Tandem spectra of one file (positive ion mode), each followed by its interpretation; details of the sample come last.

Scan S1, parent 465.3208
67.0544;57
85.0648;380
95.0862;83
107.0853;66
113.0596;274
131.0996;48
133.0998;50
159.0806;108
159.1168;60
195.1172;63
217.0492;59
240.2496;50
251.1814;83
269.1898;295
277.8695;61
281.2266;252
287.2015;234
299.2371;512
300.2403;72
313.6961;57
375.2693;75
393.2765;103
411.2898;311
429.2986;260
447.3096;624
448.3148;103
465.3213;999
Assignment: Ion C27H45O6+, likely [M+H]+ of C27H44O6; structure open. Retention 283 s.
Peaks:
  67.0544 C5H7+
  85.0648 C5H9O+
  95.0862 C7H11+
  107.0853 C8H11+
  113.0596 C6H9O2+
  159.0806 C11H11O+
  159.1168 C12H15+
  195.1172 C15H15+
  217.0492 C12H9O4+
  287.2015 C19H27O2+
  299.2371 C21H31O+
  375.2693 C27H35O+ (H10O5 lost)
  411.2898 C27H39O3+ (3 H2O lost)
  447.3096 C27H43O5+ (H2O lost)
  465.3213 C27H45O6+ precursor

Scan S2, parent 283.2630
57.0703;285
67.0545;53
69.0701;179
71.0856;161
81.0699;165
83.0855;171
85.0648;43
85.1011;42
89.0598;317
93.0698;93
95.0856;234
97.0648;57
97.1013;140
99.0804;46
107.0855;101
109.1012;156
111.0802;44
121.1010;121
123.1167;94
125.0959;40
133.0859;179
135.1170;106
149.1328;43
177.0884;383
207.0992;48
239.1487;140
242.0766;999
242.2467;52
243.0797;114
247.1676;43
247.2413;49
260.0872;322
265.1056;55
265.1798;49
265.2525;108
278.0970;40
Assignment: Composition C18H35O2+; not identified further. Retention 285 s.
Peaks:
  57.0703 C4H9+
  67.0545 C5H7+
  69.0701 C5H9+
  71.0856 C5H11+
  81.0699 C6H9+
  83.0855 C6H11+
  85.0648 C5H9O+
  85.1011 C6H13+
  93.0698 C7H9+
  95.0856 C7H11+
  97.0648 C6H9O+
  97.1013 C7H13+
  99.0804 C6H11O+
  107.0855 C8H11+
  109.1012 C8H13+
  111.0802 C7H11O+
  121.1010 C9H13+
  123.1167 C9H15+
  125.0959 C8H13O+
  135.1170 C10H15+
  149.1328 C11H17+
  247.2413 C18H31+ (2 H2O lost)
  265.2525 C18H33O+ (H2O lost)

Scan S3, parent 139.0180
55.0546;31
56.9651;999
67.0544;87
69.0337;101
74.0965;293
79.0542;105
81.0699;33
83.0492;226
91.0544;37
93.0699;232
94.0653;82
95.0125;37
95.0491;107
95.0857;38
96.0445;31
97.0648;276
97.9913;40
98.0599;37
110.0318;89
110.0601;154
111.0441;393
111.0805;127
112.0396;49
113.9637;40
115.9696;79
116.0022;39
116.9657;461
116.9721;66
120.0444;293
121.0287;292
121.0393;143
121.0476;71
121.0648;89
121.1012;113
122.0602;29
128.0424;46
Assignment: Likely calcium adduct ion: CaC4H7N2O+. This scan alone may not settle the call. Retention 286 s.

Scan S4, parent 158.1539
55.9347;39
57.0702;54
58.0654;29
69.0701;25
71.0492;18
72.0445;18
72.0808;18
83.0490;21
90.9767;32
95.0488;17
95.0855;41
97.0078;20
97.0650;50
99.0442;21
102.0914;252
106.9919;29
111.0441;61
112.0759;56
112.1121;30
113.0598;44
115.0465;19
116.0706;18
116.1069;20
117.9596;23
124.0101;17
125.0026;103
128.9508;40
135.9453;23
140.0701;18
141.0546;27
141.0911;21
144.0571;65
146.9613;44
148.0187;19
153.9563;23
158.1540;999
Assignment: Composition C9H20NO+; not identified further. Retention 286 s.

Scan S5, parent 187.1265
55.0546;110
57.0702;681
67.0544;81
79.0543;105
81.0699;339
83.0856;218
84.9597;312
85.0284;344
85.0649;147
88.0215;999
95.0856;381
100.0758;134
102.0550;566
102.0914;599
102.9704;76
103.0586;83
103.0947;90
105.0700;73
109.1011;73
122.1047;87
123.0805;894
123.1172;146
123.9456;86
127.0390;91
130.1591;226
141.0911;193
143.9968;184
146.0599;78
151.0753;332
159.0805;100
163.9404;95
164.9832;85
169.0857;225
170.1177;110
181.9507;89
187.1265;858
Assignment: Ion formula probably C9H19N2S+. The call may need more than this one scan. Retention 286 s.

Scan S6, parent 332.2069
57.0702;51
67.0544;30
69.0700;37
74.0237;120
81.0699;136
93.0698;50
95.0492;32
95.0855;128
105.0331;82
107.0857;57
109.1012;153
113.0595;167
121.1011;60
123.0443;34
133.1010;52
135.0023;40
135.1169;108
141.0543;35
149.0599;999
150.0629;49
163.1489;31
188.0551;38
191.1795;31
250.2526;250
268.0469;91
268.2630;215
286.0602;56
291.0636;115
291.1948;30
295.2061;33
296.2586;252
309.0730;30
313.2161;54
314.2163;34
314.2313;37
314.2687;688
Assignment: Ion formula probably C16H30NO6+. This scan alone may not settle the call. Retention 292 s.
Peaks:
  57.0702 C4H9+
  74.0237 C2H4NO2+
  81.0699 C6H9+
  93.0698 C7H9+
  95.0855 C7H11+
  105.0331 C7H5O+
  107.0857 C8H11+
  109.1012 C8H13+
  113.0595 C6H9O2+
  121.1011 C9H13+
  133.1010 C10H13+
  135.1169 C10H15+
  149.0599 C9H9O2+

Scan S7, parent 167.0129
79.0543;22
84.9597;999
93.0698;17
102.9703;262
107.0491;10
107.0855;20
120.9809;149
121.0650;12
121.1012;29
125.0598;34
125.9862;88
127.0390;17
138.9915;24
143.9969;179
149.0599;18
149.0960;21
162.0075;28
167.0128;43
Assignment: Reads as inorganic or metal-containing ion. Retention 292 s.

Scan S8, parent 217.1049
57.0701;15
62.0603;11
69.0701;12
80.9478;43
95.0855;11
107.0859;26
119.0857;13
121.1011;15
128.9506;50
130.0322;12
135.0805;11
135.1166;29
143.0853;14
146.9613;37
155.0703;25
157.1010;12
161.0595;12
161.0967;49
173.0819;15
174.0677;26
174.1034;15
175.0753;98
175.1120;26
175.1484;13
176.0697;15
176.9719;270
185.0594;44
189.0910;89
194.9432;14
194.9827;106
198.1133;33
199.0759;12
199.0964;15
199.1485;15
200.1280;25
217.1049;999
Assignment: Small ions: 173.0819 C9H9N4+, 143.0853 C11H11+, 107.0859 C8H11+, 57.0701 C4H9+. Retention 294 s.

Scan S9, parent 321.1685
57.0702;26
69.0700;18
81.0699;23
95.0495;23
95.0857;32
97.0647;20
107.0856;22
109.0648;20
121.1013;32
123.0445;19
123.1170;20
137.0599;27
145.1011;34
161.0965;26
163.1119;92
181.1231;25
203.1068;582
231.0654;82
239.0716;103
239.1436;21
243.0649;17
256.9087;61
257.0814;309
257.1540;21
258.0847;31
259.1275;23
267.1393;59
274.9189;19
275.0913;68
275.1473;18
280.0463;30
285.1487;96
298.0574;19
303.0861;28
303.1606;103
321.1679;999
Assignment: Ion formula probably C18H25O5+. This scan alone may not settle the call. Retention 294 s.

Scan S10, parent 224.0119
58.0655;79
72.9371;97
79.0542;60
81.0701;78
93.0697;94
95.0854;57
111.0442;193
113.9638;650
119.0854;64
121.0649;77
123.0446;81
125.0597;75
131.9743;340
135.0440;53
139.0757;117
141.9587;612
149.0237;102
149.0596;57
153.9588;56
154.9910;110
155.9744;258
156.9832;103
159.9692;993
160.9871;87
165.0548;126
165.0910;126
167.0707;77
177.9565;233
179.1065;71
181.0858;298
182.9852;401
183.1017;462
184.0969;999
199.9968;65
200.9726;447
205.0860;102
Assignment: Likely iron adduct ion: FeC7H10N3O2+. Retention 295 s.

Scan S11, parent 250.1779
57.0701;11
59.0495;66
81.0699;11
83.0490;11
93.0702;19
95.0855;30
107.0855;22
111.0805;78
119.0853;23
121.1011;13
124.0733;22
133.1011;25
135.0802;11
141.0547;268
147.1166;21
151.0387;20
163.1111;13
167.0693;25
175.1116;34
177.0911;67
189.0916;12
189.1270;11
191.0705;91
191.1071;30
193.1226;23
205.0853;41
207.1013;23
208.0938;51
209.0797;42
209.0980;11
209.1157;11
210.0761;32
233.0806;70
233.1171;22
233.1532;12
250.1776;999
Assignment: Composition C13H25NNaO2+; not identified further. This ion alone may not settle the call. Retention 296 s.

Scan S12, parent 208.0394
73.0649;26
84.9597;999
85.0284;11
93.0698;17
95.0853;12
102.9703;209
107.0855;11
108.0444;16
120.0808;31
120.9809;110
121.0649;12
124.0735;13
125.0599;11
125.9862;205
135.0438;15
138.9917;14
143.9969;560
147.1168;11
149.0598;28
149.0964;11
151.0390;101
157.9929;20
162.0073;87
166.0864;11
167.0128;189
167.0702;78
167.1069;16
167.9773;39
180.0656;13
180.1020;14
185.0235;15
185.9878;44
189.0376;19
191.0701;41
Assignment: Likely calcium adduct ion: CaC7H10N3O2+. Retention 296 s.

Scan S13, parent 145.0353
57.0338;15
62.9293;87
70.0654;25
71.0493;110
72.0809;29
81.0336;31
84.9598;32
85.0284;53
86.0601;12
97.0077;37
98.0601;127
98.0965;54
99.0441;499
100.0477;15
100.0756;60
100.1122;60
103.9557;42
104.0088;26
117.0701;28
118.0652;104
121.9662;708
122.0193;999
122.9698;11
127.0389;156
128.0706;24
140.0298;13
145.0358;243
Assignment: Small ions: 99.0441 C5H7O2+, 85.0284 C4H5O2+, 71.0493 C4H7O+. Retention 298 s.

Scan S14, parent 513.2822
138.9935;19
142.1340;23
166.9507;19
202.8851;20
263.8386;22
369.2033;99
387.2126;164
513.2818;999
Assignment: Ion formula probably C28H42NaO7+. Retention 298 s.

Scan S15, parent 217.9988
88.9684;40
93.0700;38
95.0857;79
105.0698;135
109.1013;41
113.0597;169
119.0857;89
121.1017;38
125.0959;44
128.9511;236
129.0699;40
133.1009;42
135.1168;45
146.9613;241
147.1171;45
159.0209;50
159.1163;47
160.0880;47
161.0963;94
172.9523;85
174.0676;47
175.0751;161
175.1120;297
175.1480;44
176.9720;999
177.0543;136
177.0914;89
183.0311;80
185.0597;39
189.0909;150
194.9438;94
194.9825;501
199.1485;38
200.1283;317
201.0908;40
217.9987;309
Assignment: Likely iron adduct ion: FeC5H10N2O4+. Retention 298 s.

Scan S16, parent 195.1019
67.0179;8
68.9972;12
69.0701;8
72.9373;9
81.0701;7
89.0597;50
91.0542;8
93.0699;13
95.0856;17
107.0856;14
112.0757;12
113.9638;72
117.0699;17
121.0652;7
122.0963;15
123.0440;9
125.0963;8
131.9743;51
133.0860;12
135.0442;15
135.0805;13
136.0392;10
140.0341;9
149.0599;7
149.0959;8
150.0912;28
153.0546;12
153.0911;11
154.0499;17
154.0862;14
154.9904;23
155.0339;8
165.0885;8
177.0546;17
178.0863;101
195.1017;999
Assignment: Ion formula probably C11H15O3+. Possibly formed in the source. Retention 299 s.

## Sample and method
Organism: Alternaria
Instrument: Q Exactive
Extract: ethyl acetate
Time: 3 weeks
Material: fungal culture extract
Method: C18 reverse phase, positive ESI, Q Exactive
Title: Chemical and Genetic Fungal Diversity
Accession: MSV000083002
